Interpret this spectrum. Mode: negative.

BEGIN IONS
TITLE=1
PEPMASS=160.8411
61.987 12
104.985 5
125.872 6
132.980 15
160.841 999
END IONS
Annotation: Reads as inorganic or metal-containing ion. Retention 7.6 min. Energy setting: 40.

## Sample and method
Species: Homo sapiens
Instrument: Thermo Q Exactive HF-X Orbitrap
Run details: material: gastric cancer cells; genotype: non-targeting control shRNA; strain: SNU-668 Erastin-resistant; method: negative ion mode; chromatography: Reversed phase; ACQUITY UPLC HSS T3 (100 x 2.1 mm, 1.8 µm); sample source: NC1
Title: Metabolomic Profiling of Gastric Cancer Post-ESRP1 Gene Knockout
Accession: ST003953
